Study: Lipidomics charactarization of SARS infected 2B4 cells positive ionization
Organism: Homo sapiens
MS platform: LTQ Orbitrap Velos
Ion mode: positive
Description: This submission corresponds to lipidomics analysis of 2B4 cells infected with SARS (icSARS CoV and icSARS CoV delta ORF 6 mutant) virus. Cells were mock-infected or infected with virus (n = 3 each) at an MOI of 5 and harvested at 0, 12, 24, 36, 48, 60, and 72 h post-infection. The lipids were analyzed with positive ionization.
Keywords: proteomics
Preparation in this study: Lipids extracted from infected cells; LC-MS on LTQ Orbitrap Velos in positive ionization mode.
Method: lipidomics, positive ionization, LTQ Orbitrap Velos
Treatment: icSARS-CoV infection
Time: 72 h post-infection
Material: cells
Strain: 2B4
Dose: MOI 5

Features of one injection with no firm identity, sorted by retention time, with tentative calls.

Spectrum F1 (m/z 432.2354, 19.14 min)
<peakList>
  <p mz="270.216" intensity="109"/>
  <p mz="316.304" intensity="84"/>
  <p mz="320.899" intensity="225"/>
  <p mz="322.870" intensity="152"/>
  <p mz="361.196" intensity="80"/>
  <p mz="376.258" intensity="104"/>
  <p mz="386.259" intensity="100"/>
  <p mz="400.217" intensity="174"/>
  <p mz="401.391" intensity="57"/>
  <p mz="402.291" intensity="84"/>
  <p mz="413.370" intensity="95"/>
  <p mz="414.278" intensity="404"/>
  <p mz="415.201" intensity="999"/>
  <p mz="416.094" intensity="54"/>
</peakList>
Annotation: Ion formula probably C24H34NO6+. A better scan would help confirm this.

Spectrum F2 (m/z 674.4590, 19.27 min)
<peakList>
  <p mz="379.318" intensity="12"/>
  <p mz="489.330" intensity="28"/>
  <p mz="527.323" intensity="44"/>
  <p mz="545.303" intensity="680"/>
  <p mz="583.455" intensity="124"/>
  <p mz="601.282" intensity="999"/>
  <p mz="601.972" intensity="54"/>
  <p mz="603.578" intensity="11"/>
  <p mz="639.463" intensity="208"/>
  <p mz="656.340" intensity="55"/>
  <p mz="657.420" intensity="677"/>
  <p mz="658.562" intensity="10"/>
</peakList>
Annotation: Ion formula probably C39H64NO8+. A better scan would help confirm this.

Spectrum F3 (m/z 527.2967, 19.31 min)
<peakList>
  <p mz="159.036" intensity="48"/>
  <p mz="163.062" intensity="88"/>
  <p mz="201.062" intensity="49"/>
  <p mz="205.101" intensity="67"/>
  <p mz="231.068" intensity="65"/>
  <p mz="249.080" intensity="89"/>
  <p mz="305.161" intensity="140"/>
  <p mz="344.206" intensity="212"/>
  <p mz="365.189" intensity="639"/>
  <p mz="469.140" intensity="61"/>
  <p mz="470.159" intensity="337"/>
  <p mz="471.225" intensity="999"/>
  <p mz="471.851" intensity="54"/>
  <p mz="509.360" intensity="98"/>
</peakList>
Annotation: Ion formula probably C31H43O7+. A better scan would help confirm this. Some main peaks are unassigned, so the spectrum may be mixed.

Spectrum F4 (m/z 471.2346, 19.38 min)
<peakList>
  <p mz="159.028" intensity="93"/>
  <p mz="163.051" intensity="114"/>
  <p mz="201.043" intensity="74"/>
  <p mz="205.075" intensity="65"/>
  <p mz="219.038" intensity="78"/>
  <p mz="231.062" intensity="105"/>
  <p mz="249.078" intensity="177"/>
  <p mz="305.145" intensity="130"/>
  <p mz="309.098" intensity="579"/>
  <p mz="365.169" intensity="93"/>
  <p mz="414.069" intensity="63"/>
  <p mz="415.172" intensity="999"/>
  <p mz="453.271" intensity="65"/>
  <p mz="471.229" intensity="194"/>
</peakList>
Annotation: Composition C27H35O7+; not identified further. A better scan would help confirm this.

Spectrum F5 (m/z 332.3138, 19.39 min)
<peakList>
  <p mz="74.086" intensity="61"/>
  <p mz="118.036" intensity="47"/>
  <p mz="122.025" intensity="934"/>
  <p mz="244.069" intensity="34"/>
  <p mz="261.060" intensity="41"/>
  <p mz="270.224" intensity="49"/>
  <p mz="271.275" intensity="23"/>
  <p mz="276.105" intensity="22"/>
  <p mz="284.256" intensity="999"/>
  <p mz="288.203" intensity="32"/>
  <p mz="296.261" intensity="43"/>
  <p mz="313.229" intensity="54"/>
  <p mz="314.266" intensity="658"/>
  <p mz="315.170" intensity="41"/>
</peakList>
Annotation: Ion formula probably C19H42NO3+. A better scan would help confirm this.

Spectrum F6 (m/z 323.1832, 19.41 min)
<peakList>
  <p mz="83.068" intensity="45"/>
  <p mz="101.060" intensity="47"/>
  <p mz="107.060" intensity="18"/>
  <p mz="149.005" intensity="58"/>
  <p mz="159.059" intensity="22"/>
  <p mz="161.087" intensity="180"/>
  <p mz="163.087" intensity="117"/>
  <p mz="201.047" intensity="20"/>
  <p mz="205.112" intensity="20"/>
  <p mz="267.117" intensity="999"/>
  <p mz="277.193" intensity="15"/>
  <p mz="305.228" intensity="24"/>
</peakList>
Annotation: Ion formula probably C18H27O5+. A better scan would help confirm this. Some main peaks are unassigned, so the spectrum may be mixed.

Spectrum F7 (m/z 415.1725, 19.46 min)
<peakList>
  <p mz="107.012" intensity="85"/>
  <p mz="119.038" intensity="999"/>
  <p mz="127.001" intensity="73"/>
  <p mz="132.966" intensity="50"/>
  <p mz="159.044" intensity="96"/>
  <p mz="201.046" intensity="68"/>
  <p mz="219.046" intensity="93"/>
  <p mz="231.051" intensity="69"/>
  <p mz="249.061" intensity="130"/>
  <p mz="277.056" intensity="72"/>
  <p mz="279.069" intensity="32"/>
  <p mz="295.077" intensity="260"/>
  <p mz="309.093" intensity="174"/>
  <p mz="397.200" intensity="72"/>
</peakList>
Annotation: Composition C23H27O7+; not identified further. A better scan would help confirm this. Some main peaks are unassigned, so the spectrum may be mixed.

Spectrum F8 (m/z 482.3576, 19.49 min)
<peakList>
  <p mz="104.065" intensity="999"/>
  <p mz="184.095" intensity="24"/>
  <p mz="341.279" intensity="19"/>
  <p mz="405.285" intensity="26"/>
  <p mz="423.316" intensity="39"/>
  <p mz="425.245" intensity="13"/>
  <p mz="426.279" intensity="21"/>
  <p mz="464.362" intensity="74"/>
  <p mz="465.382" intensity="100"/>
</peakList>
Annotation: Ion formula probably C24H53NO6P+. A better scan would help confirm this. Some main peaks are unassigned, so the spectrum may be mixed.
